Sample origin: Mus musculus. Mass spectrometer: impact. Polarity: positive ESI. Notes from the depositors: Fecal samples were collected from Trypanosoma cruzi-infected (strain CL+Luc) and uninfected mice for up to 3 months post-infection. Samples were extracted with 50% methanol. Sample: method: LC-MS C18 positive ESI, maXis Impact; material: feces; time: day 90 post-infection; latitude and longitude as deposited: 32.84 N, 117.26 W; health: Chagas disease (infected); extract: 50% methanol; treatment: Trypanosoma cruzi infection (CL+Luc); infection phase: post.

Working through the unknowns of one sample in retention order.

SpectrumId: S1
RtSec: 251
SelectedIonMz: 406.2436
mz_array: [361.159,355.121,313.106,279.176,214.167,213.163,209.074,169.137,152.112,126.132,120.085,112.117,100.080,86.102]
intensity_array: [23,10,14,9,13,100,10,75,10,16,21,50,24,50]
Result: Tentative composition C17H37NNaO8+. Another ion of the same compound would help confirm this. Much of the strong signal is not assigned to this ion.

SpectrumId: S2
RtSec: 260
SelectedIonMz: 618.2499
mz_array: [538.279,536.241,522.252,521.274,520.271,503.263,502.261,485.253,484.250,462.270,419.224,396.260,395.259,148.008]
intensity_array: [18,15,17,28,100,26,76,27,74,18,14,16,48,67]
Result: Precursor loses H3PO4 to 520.271. Tentative composition C26H46NNaO10PS+.
Ranked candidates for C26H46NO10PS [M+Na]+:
  CC(CCC(=O)NCCS(=O)(=O)O)C1CCC2C3C(O)CC4CC(OP(=O)(O)O)CCC4(C)C3CC(O)C12C: 0.14
  other: 0.86

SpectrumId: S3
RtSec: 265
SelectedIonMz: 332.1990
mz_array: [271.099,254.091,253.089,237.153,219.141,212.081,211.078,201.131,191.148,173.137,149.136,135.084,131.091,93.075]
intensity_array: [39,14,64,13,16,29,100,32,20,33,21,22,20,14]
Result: No formula scored well. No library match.

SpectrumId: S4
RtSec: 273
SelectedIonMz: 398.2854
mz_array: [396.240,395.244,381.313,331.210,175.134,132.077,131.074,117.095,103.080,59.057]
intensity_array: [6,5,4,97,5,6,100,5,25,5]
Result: Ranked ion formulas (unconfirmed): C21H40N3O2S+ 0.08. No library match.

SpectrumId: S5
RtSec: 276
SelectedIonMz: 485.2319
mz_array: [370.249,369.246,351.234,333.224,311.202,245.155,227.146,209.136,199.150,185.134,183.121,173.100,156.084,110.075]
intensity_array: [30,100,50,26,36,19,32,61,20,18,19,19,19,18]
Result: Tentative composition C24H38O8P+. Much of the strong signal is not assigned to this ion.

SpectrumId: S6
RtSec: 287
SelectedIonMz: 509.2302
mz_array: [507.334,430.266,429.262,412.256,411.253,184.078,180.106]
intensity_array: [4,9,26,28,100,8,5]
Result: Precursor loses HPO3 to 429.262, H3PO4 to 411.253. No formula scored well. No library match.

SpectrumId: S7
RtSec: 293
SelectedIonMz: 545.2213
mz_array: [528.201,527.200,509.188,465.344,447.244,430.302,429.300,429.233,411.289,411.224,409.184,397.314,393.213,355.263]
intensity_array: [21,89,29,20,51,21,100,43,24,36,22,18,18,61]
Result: Precursor loses H3PO4 to 447.244. No formula scored well. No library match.

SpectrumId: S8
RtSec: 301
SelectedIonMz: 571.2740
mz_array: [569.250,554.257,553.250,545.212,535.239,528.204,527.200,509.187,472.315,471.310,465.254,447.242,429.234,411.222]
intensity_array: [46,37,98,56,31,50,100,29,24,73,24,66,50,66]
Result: Tentative composition C27H48KO8S+. Another ion of the same compound would help confirm this.

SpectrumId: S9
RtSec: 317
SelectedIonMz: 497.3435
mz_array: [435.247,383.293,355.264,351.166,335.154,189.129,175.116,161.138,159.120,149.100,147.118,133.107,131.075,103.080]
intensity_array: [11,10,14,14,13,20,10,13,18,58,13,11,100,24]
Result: Tentative composition C27H49N2O4S+. Another ion of the same compound would help confirm this.

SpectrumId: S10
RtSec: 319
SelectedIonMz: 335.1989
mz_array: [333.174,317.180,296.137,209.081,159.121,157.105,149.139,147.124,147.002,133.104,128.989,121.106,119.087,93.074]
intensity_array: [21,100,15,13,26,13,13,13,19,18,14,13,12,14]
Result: No formula scored well. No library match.

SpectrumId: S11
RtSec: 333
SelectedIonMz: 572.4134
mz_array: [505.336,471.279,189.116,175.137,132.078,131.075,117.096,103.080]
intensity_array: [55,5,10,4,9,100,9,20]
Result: Tentative composition C31H58NO8+. This spectrum alone may not be enough to confirm it.

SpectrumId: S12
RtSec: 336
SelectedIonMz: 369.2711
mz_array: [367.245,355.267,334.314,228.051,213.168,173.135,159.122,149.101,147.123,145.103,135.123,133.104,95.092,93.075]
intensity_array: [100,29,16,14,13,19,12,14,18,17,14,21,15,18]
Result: No formula scored well. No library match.

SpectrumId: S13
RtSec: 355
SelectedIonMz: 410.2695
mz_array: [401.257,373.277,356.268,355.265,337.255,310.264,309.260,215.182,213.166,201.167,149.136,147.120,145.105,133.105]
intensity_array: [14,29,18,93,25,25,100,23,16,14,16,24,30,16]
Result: No formula scored well. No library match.

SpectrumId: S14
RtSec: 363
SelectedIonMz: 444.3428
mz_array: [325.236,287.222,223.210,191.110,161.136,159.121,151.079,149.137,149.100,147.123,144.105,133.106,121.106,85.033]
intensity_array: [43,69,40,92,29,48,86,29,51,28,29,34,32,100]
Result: No formula scored well. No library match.

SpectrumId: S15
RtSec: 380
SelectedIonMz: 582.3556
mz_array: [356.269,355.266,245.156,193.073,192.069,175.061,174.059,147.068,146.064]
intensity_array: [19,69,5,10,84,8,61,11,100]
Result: Tentative composition C30H50N3O6S+. What was isolated is the M+2 isotope of that ion.

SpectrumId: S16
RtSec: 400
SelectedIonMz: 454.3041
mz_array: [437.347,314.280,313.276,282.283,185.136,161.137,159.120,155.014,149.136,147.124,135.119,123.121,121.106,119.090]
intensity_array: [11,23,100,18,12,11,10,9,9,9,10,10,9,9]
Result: No formula scored well. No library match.

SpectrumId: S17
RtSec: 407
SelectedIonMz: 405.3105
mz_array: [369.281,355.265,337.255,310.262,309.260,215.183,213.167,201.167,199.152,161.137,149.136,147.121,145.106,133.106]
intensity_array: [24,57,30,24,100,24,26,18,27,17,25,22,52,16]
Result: Tentative composition C27H42NaO+. Another ion of the same compound would help confirm this. Much of the strong signal is not assigned to this ion.

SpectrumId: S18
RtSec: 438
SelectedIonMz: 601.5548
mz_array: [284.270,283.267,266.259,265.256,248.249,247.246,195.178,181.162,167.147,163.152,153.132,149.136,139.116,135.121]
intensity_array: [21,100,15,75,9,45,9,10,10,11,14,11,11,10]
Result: Ranked ion formulas (unconfirmed): C40H73O3+ 0.16. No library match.

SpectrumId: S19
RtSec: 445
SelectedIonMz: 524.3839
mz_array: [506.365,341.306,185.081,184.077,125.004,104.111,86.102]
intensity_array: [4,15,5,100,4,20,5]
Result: Ranked ion formulas (unconfirmed): C30H55NO4P+ 0.62. Top candidate: [M+H]+ of C30H54NO4P. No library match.

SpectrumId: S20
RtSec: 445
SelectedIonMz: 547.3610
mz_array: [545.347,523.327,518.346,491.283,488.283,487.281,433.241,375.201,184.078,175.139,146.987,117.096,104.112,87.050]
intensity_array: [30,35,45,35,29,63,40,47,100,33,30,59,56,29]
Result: No formula scored well. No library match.

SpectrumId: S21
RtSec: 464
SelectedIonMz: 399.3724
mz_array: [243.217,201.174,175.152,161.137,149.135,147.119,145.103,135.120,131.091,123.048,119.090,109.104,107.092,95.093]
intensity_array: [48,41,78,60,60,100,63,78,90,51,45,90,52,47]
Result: Tentative composition C27H47N2+. A better scan would help confirm this.

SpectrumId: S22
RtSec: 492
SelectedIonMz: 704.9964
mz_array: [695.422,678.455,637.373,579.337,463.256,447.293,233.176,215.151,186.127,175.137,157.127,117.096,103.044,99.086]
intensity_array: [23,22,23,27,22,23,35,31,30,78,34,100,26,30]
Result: Ranked ion formulas (unconfirmed): C19H22BrF3KN4O14+ 0.50. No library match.

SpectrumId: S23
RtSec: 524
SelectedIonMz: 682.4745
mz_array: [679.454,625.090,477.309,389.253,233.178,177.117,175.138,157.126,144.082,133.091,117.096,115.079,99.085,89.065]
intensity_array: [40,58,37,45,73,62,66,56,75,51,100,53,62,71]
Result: No formula scored well. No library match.

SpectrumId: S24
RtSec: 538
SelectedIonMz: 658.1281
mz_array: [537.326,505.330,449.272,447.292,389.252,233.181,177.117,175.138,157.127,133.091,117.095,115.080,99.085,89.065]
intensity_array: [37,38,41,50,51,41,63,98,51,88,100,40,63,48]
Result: No formula scored well. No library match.

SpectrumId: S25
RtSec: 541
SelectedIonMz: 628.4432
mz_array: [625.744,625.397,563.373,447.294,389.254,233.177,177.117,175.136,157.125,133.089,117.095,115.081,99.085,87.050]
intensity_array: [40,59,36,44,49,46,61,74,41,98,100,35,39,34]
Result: Reads as siloxane background ion. A better scan would help confirm this.

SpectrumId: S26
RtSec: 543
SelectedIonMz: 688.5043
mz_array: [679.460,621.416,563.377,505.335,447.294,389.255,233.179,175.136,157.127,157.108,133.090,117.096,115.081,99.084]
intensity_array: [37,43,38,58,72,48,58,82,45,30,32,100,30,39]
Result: Tentative composition C37H70NO10+. This spectrum alone may not be enough to confirm it.

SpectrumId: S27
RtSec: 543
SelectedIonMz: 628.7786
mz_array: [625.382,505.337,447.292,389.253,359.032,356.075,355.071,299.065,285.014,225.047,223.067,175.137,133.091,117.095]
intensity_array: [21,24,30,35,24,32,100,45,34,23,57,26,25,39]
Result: Reads as siloxane background ion.

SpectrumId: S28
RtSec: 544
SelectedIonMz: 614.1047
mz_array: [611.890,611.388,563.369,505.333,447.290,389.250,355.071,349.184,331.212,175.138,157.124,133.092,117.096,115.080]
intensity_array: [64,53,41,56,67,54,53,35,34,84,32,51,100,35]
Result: No formula scored well. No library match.

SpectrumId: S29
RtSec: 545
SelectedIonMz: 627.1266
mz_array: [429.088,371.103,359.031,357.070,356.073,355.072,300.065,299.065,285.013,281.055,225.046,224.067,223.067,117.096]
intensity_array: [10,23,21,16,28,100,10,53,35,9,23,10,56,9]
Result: Reads as siloxane background ion.
